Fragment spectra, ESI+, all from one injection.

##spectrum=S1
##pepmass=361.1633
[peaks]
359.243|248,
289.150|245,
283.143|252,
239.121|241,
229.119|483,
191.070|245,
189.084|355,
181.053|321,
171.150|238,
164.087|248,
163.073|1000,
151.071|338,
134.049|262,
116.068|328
The ion is C20H25O6+. This scan alone may not settle the call. Some main peaks are unassigned, so the spectrum may be mixed. RT = 2.7 min

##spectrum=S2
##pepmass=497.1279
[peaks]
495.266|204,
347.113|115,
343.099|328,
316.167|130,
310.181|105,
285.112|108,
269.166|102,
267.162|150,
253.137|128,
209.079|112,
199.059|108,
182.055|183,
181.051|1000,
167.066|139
Tentatively COc1cc(C(=O)OCC2OC(Oc3cc(C(=O)O)ccc3O)C(O)C(O)C2O)cc(OC)c1O or a related isomer (C22H24O13, [M+H]+). Likely class: Tannins. This scan alone may not settle the call. RT = 2.9 min.
Annotated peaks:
- 347.113: C18H19O7+
- 343.099: C15H19O9+
- 285.112: C17H17O4+
- 199.059: C9H11O5+
- 181.051: C9H9O4+

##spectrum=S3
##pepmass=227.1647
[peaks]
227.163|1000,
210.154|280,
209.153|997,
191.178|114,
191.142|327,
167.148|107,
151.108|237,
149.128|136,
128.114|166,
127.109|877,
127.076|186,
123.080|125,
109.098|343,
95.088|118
Likely formula C13H22O3 ([M+H]+, ion C13H23O3+). RT = 2.9 min

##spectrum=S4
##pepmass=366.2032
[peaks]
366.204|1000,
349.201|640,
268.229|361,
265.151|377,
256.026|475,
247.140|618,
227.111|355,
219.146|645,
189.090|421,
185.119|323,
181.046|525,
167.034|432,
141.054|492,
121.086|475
Tentative composition C18H28N3O5+. This scan alone may not settle the call. RT = 2.8 min.
Annotated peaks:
- 366.204: precursor
- 189.090: C12H13O2+
- 167.034: C8H7O4+
- 141.054: C7H9O3+
- 121.086: C5H13O3+
Chance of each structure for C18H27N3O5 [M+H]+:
- Ser-Leu-Phe, CC(C)CC(NC(=O)C(N)CO)C(=O)NC(Cc1ccccc1)C(=O)O (0.09)
- Leu-Ser-Phe, CC(C)CC(N)C(=O)NC(CO)C(=O)NC(Cc1ccccc1)C(=O)O (0.07)
- Ser-Ile-Phe, CCC(C)C(NC(=O)C(N)CO)C(=O)NC(Cc1ccccc1)C(=O)O (0.05)
- Thr-Val-Phe, CC(C)C(NC(=O)C(N)C(C)O)C(=O)NC(Cc1ccccc1)C(=O)O (0.03)
- something else (0.76)

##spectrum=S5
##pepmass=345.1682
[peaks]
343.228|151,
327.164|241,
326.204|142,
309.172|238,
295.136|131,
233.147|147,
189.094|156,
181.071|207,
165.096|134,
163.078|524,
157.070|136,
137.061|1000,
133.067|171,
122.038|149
The ion is C20H25O5+. Some main peaks are unassigned, so the spectrum may be mixed. RT = 3.0 min

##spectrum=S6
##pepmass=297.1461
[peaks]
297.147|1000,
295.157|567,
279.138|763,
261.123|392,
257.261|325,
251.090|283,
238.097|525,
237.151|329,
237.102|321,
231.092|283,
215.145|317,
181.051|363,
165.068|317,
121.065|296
Precursor loses 2 H2O to 261.123. No formula scored well. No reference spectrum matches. RT = 2.8 min

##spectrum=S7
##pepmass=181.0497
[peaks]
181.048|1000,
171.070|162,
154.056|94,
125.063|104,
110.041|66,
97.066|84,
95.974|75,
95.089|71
The ion is C9H9O4+. This scan alone may not settle the call. RT = 2.7 min

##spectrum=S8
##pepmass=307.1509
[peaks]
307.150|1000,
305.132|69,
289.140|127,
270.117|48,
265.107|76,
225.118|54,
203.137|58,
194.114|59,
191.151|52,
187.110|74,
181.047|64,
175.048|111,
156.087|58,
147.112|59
Tentative composition C15H24NaO5+. RT = 2.8 min

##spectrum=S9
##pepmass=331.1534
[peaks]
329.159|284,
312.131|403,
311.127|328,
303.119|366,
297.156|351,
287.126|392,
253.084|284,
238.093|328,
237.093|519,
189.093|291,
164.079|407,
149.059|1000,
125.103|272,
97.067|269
Likely formula C19H22O5 ([M+H]+, ion C19H23O5+). Some main peaks are unassigned, so the spectrum may be mixed. RT = 2.8 min

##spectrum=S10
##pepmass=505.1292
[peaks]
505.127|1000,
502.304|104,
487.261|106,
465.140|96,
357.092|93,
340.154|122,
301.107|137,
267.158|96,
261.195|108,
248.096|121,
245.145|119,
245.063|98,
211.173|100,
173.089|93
Tentative composition C22H26NaO12+. This scan alone may not settle the call. RT = 2.9 min

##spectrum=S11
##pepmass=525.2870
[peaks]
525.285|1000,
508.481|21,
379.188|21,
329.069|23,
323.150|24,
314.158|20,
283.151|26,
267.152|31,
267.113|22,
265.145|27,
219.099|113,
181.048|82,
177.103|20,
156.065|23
Likely undecaethylene glycol, OCCOCCOCCOCCOCCOCCOCCOCCOCCOCCOCCO (C22H46O12, [M+Na]+). Likely class: Organooxygen compounds. Another ion of the same compound would help confirm this. RT = 2.8 min.
Annotated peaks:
- 525.285: precursor
- 329.069: C8H18NaO12+
- 265.145: C15H21O4+

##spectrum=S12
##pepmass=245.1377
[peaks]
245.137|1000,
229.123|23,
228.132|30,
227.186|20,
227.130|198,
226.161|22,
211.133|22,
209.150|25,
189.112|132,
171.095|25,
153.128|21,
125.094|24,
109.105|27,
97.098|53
Tentative composition C12H21O5+. This scan alone may not settle the call. RT = 3.0 min

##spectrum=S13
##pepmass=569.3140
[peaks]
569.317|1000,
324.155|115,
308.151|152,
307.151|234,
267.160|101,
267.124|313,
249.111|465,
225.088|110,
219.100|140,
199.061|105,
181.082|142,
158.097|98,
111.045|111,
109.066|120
Tentatively dodecaethylene glycol, OCCOCCOCCOCCOCCOCCOCCOCCOCCOCCOCCOCCO (C24H50O13, [M+Na]+). Another ion of the same compound would help confirm this. RT = 2.9 min.
Annotated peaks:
- 569.317: precursor
- 267.160: C15H23O4+
- 267.124: C14H19O5+
- 199.061: C9H11O5+
- 111.045: C6H7O2+

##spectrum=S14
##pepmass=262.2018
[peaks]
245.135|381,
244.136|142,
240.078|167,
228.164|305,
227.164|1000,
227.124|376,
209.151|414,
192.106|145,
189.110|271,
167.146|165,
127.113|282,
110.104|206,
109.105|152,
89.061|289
Tentative composition C13H28NO4+. Some main peaks are unassigned, so the spectrum may be mixed. RT = 2.9 min

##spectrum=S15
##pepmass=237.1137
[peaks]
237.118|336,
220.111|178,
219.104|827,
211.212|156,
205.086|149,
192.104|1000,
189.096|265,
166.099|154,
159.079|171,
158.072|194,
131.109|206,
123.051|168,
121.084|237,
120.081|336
Precursor loses H2O to 219.104. Small ions: 120.081 C8H10N+. No formula scored well. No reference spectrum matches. RT = 2.7 min

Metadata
Organism: Homo sapiens
Instrument: maXis
Preparation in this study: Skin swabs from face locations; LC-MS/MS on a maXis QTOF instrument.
Sample metadata: treatment: Colgate facial cleanser; material: facial skin swab; time: day 14, 24 hours after use
Title: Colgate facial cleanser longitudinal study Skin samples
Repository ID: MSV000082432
